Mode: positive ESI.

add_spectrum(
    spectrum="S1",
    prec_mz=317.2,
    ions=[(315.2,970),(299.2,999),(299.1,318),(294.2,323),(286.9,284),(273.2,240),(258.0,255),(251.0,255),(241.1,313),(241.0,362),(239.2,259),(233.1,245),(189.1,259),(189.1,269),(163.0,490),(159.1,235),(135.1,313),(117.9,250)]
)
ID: Tentative composition C17H26NaO4+. Another ion of the same compound would help confirm this. RT 4.7 min.

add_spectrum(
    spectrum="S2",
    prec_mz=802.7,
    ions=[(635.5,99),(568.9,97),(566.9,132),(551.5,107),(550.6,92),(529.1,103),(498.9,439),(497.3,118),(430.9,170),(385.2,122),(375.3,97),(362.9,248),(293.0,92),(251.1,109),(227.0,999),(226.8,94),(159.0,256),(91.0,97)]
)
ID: Tentative composition C52H93NNaO3+. Another ion of the same compound would help confirm this. RT 11.8 min.

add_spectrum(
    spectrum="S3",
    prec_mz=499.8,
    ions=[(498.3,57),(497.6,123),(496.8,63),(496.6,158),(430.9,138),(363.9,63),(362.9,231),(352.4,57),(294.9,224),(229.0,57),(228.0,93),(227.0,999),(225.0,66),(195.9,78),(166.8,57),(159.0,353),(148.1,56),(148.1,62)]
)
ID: Likely inorganic or metal-containing ion. Estimated probability 0.80. RT 11.9 min.

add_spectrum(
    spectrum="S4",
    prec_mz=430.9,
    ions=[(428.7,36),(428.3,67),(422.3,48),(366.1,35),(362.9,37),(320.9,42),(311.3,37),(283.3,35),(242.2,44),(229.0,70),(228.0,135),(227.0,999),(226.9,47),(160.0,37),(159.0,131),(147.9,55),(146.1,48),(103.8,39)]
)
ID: Likely inorganic or metal-containing ion. A better scan would help confirm this. Estimated probability 0.76. RT 12.1 min.

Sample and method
Species: Cyanobacteria
Mass spectrometer: maXis
Preparation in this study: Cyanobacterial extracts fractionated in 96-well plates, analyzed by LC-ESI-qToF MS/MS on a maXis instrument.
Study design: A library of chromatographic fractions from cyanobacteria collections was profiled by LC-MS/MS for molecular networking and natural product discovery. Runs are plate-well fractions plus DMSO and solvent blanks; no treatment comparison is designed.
Method: LC-ESI-qToF MS/MS, maXis
Data set: Cyanobacteria
